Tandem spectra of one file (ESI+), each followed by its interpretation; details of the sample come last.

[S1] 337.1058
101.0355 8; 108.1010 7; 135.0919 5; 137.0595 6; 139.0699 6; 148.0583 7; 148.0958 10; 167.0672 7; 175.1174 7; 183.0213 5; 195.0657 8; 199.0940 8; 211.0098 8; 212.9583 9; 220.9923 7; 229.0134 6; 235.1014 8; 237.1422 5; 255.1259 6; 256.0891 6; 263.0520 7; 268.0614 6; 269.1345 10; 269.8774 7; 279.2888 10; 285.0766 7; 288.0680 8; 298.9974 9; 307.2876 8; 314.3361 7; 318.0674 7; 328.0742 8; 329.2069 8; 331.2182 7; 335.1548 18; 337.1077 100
Best ion formula, uncertain: C18H18NaO5+. Another ion of the same compound would help confirm this. RT 3.1 min.

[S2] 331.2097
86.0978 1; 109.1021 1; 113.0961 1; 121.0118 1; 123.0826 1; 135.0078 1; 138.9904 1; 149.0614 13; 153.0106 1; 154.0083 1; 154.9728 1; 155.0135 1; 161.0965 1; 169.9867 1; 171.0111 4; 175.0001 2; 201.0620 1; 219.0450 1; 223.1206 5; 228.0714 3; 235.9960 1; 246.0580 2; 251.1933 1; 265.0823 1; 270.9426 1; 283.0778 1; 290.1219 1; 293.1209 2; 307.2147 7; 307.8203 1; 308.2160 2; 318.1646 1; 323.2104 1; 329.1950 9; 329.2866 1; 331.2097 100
By mass alone: 109.1021 C8H13+, 86.0978 C5H12N+. RT 3.2 min.

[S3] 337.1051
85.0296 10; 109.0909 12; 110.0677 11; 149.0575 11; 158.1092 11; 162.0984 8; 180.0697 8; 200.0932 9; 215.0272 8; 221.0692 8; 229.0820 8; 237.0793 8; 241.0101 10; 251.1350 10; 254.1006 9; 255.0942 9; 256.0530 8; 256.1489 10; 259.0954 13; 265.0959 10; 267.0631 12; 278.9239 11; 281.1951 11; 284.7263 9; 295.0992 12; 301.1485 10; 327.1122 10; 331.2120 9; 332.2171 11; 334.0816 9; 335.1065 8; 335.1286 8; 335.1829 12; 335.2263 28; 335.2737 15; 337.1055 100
The ion is C18H18NaO5+. Another ion of the same compound would help confirm this. RT 3.2 min.

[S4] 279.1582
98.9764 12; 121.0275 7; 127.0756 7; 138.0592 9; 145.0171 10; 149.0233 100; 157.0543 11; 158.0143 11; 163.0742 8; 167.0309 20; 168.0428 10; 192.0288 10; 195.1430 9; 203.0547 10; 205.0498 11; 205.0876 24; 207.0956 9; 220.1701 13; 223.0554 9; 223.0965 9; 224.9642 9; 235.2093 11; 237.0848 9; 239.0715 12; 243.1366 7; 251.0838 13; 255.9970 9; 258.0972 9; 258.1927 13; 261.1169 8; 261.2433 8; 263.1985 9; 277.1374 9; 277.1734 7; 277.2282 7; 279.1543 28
Likely formula C16H22O4 ([M+H]+, ion C16H23O4+). RT 3.2 min.

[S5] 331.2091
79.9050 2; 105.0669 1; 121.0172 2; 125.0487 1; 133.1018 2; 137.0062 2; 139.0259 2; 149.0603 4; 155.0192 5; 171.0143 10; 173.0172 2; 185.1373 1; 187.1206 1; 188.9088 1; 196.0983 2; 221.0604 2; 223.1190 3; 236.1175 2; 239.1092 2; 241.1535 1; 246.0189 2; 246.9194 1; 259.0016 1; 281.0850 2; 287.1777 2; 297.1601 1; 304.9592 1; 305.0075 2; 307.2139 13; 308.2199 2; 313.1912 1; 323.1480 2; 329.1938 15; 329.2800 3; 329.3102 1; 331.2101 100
By mass alone: 133.1018 C10H13+. RT 3.2 min.

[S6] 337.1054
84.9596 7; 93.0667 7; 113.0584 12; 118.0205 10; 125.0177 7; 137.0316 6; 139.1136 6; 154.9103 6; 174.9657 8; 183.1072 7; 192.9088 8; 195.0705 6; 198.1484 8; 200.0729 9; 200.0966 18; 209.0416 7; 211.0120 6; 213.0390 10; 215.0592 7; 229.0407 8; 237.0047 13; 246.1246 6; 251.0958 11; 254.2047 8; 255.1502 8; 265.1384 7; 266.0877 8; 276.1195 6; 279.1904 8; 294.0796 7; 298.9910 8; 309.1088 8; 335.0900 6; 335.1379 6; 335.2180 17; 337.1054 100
The ion is C18H18NaO5+. Another ion of the same compound would help confirm this. RT 3.2 min.

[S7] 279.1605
133.0654 7 [C9H9O+ loss of C7H14O3]; 137.0588 7 [C8H9O2+ loss of C8H14O2]; 149.0240 100 [C8H5O3+ loss of C8H18O]; 150.0231 6; 160.0438 7; 164.0555 6; 167.0806 9; 171.1092 11; 174.0864 10; 186.9914 8; 190.1188 7; 195.0374 5; 197.0340 7; 200.0491 10; 203.0703 8; 205.0850 13 [C12H13O3+ loss of C4H10O]; 209.0431 9; 214.9624 5; 219.0548 6; 219.0813 9; 223.1442 9; 225.1351 7; 239.1265 9 [C13H19O4+ loss of C3H4]; 243.1373 6 [C16H19O2+ loss of 2 H2O]; 244.1346 7; 255.1008 5; 256.0449 5; 257.0385 7; 260.0103 10; 263.1427 7; 275.0629 10
[M+H]+ of C16H22O4; a weak lead is Dibutyl phthalate, CCCCOC(=O)c1ccccc1C(=O)OCCCC or something close to it. Class: Benzene and substituted derivatives. Estimated probability 0.52. RT 3.2 min.
Possible structures for C16H22O4 [M+H]+ (probability): 24% Dibutyl phthalate, CCCCOC(=O)c1ccccc1C(=O)OCCCC; 5% Butyl isobutyl phthalate, CCCCOC(=O)c1ccccc1C(=O)OCC(C)C; 71% not listed

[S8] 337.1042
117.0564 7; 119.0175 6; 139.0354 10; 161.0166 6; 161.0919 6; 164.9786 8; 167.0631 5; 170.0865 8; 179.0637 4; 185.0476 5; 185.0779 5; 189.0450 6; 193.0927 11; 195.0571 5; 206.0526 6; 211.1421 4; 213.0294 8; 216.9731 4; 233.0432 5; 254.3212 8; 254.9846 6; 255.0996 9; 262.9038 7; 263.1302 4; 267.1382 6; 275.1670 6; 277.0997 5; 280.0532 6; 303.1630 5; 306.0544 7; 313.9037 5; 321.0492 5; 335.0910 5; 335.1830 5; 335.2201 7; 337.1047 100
Best ion formula, uncertain: C18H18NaO5+. Another ion of the same compound would help confirm this. RT 3.3 min.

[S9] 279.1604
147.0853 12; 149.0243 100 [C8H5O3+ loss of C8H18O]; 149.1363 12; 151.0265 7; 170.0911 5; 173.0591 10; 179.0709 6 [C10H11O3+ loss of C6H12O]; 194.9891 6; 195.0502 6; 197.0412 10; 201.0515 8; 205.0860 6 [C12H13O3+ loss of C4H10O]; 208.1196 11; 217.0606 10; 223.0881 8; 224.0932 7; 229.0688 12; 230.0836 8; 231.0656 6; 233.0332 9; 234.0071 8; 237.0744 7; 245.1742 7; 246.9326 6; 247.0810 6; 248.1384 9; 251.0836 4; 261.1472 6 [C16H21O3+ loss of H2O]; 263.2231 7
Likely formula C16H22O4 ([M+H]+, ion C16H23O4+). Class: Benzene and substituted derivatives. Estimated probability 0.85. RT 3.3 min.
Possible structures for C16H22O4 [M+H]+ (probability): 19% Dibutyl phthalate, CCCCOC(=O)c1ccccc1C(=O)OCCCC; 6% Butyl isobutyl phthalate, CCCCOC(=O)c1ccccc1C(=O)OCC(C)C; 75% not listed

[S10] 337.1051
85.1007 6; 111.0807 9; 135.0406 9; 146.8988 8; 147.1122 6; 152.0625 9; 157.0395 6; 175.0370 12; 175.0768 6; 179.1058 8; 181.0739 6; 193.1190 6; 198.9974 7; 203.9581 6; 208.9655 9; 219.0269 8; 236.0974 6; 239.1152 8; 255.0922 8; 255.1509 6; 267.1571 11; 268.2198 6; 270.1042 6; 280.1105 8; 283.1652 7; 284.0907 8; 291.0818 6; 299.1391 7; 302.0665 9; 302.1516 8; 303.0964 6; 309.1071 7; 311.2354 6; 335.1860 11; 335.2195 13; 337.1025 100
Best ion formula, uncertain: C18H18NaO5+. Another ion of the same compound would help confirm this. RT 3.3 min.

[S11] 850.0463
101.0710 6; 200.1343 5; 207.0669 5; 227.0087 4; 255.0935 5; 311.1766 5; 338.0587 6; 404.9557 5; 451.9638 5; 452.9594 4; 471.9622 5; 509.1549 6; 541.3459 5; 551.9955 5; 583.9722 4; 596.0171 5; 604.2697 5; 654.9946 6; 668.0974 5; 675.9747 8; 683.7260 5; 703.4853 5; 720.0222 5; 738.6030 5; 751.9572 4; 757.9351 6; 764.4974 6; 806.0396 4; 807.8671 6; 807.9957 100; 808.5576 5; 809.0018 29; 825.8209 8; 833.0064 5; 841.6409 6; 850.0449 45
Losses from the precursor: C3H6 to 807.9957. By mass alone: 101.0710 C4H9N2O+. RT 3.4 min.

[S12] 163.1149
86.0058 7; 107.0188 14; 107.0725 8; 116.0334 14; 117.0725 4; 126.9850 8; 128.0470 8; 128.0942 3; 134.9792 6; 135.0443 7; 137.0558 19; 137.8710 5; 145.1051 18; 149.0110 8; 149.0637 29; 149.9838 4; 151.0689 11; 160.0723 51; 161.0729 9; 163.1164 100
Losses from the precursor: H2O to 145.1051. RT 3.4 min.

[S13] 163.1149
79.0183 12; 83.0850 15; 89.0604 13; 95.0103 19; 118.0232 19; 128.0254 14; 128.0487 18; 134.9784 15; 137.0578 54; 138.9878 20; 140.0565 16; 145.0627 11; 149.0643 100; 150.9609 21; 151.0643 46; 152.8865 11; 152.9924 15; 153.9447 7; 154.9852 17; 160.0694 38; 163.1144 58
Not annotated. RT 3.4 min.

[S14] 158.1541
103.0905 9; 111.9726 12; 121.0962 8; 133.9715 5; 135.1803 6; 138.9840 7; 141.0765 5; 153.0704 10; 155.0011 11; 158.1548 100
Best ion formula, uncertain: C9H20NO+. RT 3.5 min.

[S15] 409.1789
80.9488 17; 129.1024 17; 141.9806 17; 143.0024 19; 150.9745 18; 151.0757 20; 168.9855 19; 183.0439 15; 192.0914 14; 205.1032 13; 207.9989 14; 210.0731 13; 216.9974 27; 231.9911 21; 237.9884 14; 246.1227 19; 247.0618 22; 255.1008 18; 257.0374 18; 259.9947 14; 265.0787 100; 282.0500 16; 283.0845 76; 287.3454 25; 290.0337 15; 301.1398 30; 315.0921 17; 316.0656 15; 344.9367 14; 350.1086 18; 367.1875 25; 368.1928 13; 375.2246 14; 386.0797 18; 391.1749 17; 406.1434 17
Best ion formula, uncertain: C21H22FN6O2+. RT 3.6 min.

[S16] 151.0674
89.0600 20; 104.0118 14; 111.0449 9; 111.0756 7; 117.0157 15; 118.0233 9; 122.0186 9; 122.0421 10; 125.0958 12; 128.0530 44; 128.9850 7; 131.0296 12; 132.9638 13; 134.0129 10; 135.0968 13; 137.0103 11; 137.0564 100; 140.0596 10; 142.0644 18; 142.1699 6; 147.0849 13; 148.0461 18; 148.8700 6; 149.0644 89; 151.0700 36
By mass alone: 89.0600 C4H9O2+. Possible markers: 89.0600 (polyethylene glycol unit). RT 3.6 min.

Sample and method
Acquired on: maXis
This injection: run type: blank
Study: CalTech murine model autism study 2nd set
